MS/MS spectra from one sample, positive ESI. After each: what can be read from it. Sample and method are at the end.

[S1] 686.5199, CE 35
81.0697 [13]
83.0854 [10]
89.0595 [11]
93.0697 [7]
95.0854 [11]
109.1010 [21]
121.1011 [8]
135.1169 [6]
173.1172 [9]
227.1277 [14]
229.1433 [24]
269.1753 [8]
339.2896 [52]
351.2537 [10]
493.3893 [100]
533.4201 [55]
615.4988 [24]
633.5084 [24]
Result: Tentative composition C38H72NO9+. The spectrum may be mixed. Retention 211 s.
Annotated peaks: 493.3893 = C30H53O5+; 351.2537 = C21H35O4+; 339.2896 = C21H39O3+; 269.1753 = C15H25O4+; 229.1433 = C12H21O4+; 227.1277 = C12H19O4+; 173.1172 = C9H17O3+; 135.1169 = C10H15+; 109.1010 = C8H13+; 95.0854 = C7H11+; 93.0697 = C7H9+; 83.0854 = C6H11+; 81.0697 = C6H9+

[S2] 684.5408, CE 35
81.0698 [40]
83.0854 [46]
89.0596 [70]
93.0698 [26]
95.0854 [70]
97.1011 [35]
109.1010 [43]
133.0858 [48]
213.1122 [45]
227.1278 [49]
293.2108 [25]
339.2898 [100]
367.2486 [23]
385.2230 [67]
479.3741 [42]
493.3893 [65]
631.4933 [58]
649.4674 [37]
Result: Tentative formulas, best first: C39H74NO8+ (score 0.86, explains 95%). If right, neutral C39H73NO8, [M+H]+. If C39H74NO8+: fragments: 631.4933 C39H67O6+, 493.3893 C30H53O5+, 479.3741 C29H51O5+, 385.2230 C20H33O7+, 367.2486 C21H35O5+, 339.2898 C21H39O3+, 293.2108 C18H29O3+, 227.1278 C12H19O4+, 213.1122 C11H17O4+, 109.1010 C8H13+, 97.1011 C7H13+, 95.0854 C7H11+, 93.0698 C7H9+, 83.0854 C6H11+, 81.0698 C6H9+. Retention 211 s.

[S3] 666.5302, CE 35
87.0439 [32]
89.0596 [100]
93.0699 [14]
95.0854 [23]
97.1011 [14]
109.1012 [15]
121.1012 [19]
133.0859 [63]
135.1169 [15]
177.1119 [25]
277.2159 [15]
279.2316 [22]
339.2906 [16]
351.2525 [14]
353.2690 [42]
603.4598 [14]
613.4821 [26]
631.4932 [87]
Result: Tentative composition C39H72NO7+. The spectrum may be mixed. Retention 212 s.
Annotated peaks: 631.4932 = C39H67O6+ (H2O + NH3 lost); 613.4821 = C39H65O5+ (2 H2O + NH3 lost); 603.4598 = C37H63O6+ (C2H9NO lost); 353.2690 = C21H37O4+; 351.2525 = C21H35O4+; 339.2906 = C21H39O3+; 279.2316 = C18H31O2+; 277.2159 = C18H29O2+; 135.1169 = C10H15+; 109.1012 = C8H13+; 97.1011 = C7H13+; 95.0854 = C7H11+; 93.0699 = C7H9+; 87.0439 = C4H7O2+

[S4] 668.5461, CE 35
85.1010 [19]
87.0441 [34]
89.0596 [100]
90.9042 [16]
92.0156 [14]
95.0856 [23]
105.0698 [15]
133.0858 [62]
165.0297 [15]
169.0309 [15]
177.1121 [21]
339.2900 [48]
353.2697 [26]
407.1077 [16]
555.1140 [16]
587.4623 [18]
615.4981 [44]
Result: Likely formula C39H70O7 ([M+NH4]+, ion C39H74NO7+). A better scan would help confirm this. The spectrum may be mixed. Retention 212 s.
Annotated peaks: 615.4981 = C39H67O5+ (2 H2O + NH3 lost); 353.2697 = C21H37O4+; 339.2900 = C21H39O3+; 105.0698 = C8H9+; 95.0856 = C7H11+; 87.0441 = C4H7O2+; 85.1010 = C6H13+

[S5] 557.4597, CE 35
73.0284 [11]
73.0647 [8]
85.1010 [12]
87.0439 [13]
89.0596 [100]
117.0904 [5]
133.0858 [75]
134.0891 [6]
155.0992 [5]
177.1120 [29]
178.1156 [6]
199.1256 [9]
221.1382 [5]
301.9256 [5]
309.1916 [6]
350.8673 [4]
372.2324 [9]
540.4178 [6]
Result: Small ions: 89.0596 C4H9O2+, 87.0439 C4H7O2+, 85.1010 C6H13+, 73.0647 C4H9O+, 73.0284 C3H5O2+. The spectrum may be mixed. Retention 212 s.

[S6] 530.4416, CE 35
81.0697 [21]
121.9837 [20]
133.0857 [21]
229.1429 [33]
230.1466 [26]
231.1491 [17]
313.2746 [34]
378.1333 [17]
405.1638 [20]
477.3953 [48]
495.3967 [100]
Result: Tentative composition C30H60NO6+. Retention 212 s.

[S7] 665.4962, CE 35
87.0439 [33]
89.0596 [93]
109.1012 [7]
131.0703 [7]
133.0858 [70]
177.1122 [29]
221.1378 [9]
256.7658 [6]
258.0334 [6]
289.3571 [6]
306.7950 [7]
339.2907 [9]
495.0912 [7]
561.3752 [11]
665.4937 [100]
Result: Tentative composition C37H70NaO8+. The spectrum may be mixed. Retention 212 s.
Annotated peaks: 665.4937 = C37H70NaO8+ (precursor); 339.2907 = C21H39O3+; 131.0703 = C6H11O3+; 109.1012 = C8H13+; 87.0439 = C4H7O2+

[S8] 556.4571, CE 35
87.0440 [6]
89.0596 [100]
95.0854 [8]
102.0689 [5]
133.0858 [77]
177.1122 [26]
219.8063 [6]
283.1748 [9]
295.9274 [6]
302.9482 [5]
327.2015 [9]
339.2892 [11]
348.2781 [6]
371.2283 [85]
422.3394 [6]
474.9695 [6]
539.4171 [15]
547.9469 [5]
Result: Small ions: 95.0854 C7H11+, 89.0596 C4H9O2+, 87.0440 C4H7O2+. Retention 213 s.

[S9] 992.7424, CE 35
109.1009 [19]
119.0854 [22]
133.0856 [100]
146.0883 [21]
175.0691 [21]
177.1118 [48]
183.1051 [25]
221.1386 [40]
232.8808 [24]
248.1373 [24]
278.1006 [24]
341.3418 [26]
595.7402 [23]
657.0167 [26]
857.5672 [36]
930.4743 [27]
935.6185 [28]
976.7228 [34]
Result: The ion is C50H106NO17+. A better scan would help confirm this. Retention 213 s.
Annotated peaks: 341.3418 = C22H45O2+; 278.1006 = C14H16NO5+; 221.1386 = C10H21O5+; 183.1051 = C13H13N+•; 177.1118 = C8H17O4+; 119.0854 = C9H11+; 109.1009 = C8H13+

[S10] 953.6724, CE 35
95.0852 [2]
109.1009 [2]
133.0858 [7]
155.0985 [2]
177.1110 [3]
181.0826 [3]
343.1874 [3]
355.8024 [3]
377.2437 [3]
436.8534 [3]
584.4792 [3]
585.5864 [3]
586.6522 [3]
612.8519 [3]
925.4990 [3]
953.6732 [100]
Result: Tentative composition C48H98NaO16+. Another ion of the same compound would help confirm this. Retention 213 s.

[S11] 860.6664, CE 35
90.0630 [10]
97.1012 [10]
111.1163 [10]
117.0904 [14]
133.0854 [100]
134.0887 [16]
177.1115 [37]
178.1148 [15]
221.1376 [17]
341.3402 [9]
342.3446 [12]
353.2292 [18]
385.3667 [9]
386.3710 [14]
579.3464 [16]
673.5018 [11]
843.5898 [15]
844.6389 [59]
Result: Tentative composition C44H94NO14+. Retention 213 s.
Annotated peaks: 844.6389 = C43H90NO14+ (CH4 lost); 385.3667 = C24H49O3+; 341.3402 = C22H45O2+; 221.1376 = C10H21O5+; 177.1115 = C8H17O4+; 117.0904 = C6H13O2+; 111.1163 = C8H15+; 97.1012 = C7H13+

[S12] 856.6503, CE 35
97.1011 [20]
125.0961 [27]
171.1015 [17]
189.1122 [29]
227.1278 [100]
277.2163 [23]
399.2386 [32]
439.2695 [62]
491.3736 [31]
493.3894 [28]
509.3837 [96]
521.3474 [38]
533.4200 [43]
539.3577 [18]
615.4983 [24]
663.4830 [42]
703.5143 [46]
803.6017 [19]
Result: Tentative composition C48H90NO11+. Retention 213 s.
Annotated peaks: 803.6017 = C48H83O9+ (2 H2O + NH3 lost); 539.3577 = C30H51O8+; 533.4200 = C33H57O5+; 509.3837 = C30H53O6+; 493.3894 = C30H53O5+; 491.3736 = C30H51O5+; 439.2695 = C24H39O7+; 399.2386 = C21H35O7+; 277.2163 = C18H29O2+; 227.1278 = C12H19O4+; 189.1122 = C9H17O4+; 171.1015 = C9H15O3+; 125.0961 = C8H13O+; 97.1011 = C7H13+

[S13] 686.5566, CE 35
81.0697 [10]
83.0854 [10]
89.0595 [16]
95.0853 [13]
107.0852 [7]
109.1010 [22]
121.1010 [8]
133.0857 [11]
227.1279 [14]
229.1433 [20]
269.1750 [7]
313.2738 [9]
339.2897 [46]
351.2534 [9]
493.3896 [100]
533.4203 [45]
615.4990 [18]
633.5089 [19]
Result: Tentative composition C39H76NO8+. Retention 214 s.
Annotated peaks: 633.5089 = C39H69O6+ (2 H2O + NH3 lost); 615.4990 = C39H67O5+ (H9NO3 lost); 351.2534 = C21H35O4+; 339.2897 = C21H39O3+; 313.2738 = C19H37O3+; 269.1750 = C15H25O4+; 229.1433 = C12H21O4+; 227.1279 = C12H19O4+; 109.1010 = C8H13+; 107.0852 = C8H11+; 95.0853 = C7H11+; 83.0854 = C6H11+; 81.0697 = C6H9+

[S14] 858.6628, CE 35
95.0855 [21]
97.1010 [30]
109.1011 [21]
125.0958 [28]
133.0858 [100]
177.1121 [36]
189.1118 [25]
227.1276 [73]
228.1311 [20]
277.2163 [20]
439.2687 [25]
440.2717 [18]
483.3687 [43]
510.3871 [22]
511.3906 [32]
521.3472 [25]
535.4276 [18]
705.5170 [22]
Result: Small ions: 109.1011 C8H13+, 97.1010 C7H13+, 95.0855 C7H11+. The spectrum may be mixed. Retention 214 s.

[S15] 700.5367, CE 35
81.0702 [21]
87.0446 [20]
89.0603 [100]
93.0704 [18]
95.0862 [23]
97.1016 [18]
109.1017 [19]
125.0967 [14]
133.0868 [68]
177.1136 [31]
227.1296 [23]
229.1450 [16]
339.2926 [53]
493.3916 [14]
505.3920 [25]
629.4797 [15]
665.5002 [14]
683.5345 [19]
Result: Neutral losses: H2O + NH3 to 665.5002. Small ions: 125.0967 C8H13O+, 109.1017 C8H13+, 97.1016 C7H13+, 95.0862 C7H11+, 93.0704 C7H9+, 89.0603 C4H9O2+, 87.0446 C4H7O2+, 81.0702 C6H9+. Retention 214 s.

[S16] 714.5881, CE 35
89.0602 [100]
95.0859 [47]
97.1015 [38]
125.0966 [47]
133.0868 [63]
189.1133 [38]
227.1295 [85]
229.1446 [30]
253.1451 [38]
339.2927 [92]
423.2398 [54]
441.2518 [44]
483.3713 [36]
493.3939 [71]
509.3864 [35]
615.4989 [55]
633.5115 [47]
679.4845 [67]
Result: Tentative composition C41H80NO8+. The spectrum may be mixed. Retention 214 s.

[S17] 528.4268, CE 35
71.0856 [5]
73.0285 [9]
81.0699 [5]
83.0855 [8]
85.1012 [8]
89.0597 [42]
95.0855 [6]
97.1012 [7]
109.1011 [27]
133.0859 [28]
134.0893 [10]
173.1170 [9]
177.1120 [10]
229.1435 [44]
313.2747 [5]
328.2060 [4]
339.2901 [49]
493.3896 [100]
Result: Likely formula C30H54O6 ([M+NH4]+, ion C30H58NO6+). Class: Glycerolipids. The spectrum may be mixed. Retention 215 s.
Annotated peaks: 493.3896 = C30H53O5+ (H2O + NH3 lost); 339.2901 = C21H39O3+; 313.2747 = C19H37O3+; 229.1435 = C12H21O4+; 173.1170 = C9H17O3+; 109.1011 = C8H13+; 97.1012 = C7H13+; 95.0855 = C7H11+; 85.1012 = C6H13+; 83.0855 = C6H11+; 81.0699 = C6H9+; 73.0285 = C3H5O2+; 71.0856 = C5H11+

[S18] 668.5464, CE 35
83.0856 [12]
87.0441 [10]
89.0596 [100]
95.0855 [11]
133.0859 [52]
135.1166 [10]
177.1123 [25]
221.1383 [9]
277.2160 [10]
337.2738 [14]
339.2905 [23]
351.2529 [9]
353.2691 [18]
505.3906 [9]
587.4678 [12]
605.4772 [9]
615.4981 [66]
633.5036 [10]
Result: Likely formula C39H70O7 ([M+NH4]+, ion C39H74NO7+). The spectrum may be mixed. Retention 215 s.
Annotated peaks: 615.4981 = C39H67O5+ (2 H2O + NH3 lost); 605.4772 = C37H65O6+ (C2H9NO lost); 587.4678 = C37H63O5+ (C2H11NO2 lost); 353.2691 = C21H37O4+; 351.2529 = C21H35O4+; 339.2905 = C21H39O3+; 337.2738 = C21H37O3+; 277.2160 = C18H29O2+; 135.1166 = C10H15+; 95.0855 = C7H11+; 87.0441 = C4H7O2+; 83.0856 = C6H11+

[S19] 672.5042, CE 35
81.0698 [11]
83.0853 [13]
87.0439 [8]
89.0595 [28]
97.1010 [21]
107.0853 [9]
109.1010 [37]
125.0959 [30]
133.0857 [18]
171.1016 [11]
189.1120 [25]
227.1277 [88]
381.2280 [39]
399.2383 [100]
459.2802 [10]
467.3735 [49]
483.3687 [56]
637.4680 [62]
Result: Neutral losses: H2O + NH3 to 637.4680. Small ions: 171.1016 C9H15O3+, 109.1010 C8H13+, 107.0853 C8H11+, 97.1010 C7H13+, 89.0595 C4H9O2+, 87.0439 C4H7O2+, 83.0853 C6H11+, 81.0698 C6H9+. Retention 215 s.

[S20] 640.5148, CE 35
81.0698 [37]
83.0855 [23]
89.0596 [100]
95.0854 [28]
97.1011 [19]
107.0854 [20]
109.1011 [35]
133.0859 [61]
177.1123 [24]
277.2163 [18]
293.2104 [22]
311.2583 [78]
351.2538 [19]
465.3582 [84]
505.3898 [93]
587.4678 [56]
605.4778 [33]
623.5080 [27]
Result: Tentative composition C37H70NO7+. The spectrum may be mixed. Retention 215 s.
Annotated peaks: 623.5080 = C37H69NO6+•; 605.4778 = C37H65O6+ (H2O + NH3 lost); 587.4678 = C37H63O5+ (2 H2O + NH3 lost); 465.3582 = C28H49O5+; 351.2538 = C21H35O4+; 311.2583 = C19H35O3+; 293.2104 = C18H29O3+; 277.2163 = C18H29O2+; 109.1011 = C8H13+; 107.0854 = C8H11+; 97.1011 = C7H13+; 95.0854 = C7H11+; 83.0855 = C6H11+; 81.0698 = C6H9+

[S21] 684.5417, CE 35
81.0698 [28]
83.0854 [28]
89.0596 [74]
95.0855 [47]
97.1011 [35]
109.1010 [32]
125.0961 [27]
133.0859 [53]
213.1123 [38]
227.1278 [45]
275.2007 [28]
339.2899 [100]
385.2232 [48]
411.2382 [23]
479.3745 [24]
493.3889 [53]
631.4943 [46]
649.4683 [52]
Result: Tentative composition C39H74NO8+. The spectrum may be mixed. Retention 215 s.
Annotated peaks: 631.4943 = C39H67O6+ (2 H2O + NH3 lost); 493.3889 = C30H53O5+; 479.3745 = C29H51O5+; 385.2232 = C20H33O7+; 339.2899 = C21H39O3+; 275.2007 = C18H27O2+; 227.1278 = C12H19O4+; 213.1123 = C11H17O4+; 125.0961 = C8H13O+; 109.1010 = C8H13+; 97.1011 = C7H13+; 95.0855 = C7H11+; 83.0854 = C6H11+; 81.0698 = C6H9+

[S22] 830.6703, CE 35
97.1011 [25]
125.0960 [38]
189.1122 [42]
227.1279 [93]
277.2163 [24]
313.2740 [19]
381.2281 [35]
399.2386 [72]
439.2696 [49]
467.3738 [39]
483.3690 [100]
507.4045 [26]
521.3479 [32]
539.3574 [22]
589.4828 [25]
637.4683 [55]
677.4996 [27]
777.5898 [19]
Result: Small ions: 125.0960 C8H13O+, 97.1011 C7H13+. The spectrum may be mixed. Retention 216 s.

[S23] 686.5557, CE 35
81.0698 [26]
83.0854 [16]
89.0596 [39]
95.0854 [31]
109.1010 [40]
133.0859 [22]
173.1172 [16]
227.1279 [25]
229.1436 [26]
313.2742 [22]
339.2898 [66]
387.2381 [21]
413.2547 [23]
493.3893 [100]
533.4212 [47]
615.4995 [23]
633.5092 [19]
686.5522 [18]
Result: Tentative composition C39H76NO8+. Retention 216 s.
Annotated peaks: 686.5522 = C39H76NO8+ (precursor); 633.5092 = C39H69O6+ (2 H2O + NH3 lost); 615.4995 = C39H67O5+ (H9NO3 lost); 387.2381 = C20H35O7+; 339.2898 = C21H39O3+; 313.2742 = C19H37O3+; 229.1436 = C12H21O4+; 227.1279 = C12H19O4+; 173.1172 = C9H17O3+; 109.1010 = C8H13+; 95.0854 = C7H11+; 83.0854 = C6H11+; 81.0698 = C6H9+

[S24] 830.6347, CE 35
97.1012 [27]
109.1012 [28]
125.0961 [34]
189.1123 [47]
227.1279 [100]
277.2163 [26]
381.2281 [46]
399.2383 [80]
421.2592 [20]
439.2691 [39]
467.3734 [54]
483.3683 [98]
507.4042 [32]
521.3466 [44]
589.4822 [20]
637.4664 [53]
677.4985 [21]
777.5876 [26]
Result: Tentative composition C46H88NO11+. Retention 217 s.
Annotated peaks: 777.5876 = C46H81O9+ (2 H2O + NH3 lost); 507.4042 = C31H55O5+; 483.3683 = C28H51O6+; 467.3734 = C28H51O5+; 439.2691 = C24H39O7+; 421.2592 = C24H37O6+; 399.2383 = C21H35O7+; 381.2281 = C21H33O6+; 277.2163 = C18H29O2+; 227.1279 = C12H19O4+; 189.1123 = C9H17O4+; 125.0961 = C8H13O+; 109.1012 = C8H13+; 97.1012 = C7H13+

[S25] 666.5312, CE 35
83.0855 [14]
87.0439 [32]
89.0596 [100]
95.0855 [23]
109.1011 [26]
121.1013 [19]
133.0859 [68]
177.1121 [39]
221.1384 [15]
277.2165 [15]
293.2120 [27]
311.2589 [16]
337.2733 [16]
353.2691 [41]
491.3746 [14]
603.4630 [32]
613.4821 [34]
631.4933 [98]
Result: Tentative composition C39H72NO7+. Retention 217 s.
Annotated peaks: 631.4933 = C39H67O6+ (H2O + NH3 lost); 613.4821 = C39H65O5+ (2 H2O + NH3 lost); 603.4630 = C37H63O6+ (C2H9NO lost); 491.3746 = C30H51O5+; 353.2691 = C21H37O4+; 337.2733 = C21H37O3+; 311.2589 = C19H35O3+; 293.2120 = C18H29O3+; 277.2165 = C18H29O2+; 109.1011 = C8H13+; 95.0855 = C7H11+; 87.0439 = C4H7O2+; 83.0855 = C6H11+

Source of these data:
Sample origin: Homo sapiens
Instrument: Obitrap ID-X Tribrid
Sample: material: tibial bone; clinical group: deceased body donor; method: reversed-phase C18, positive ESI, lipidomics; decomposition stage: Fresh; time: 2-10 days (fresh, pre-placement)
Data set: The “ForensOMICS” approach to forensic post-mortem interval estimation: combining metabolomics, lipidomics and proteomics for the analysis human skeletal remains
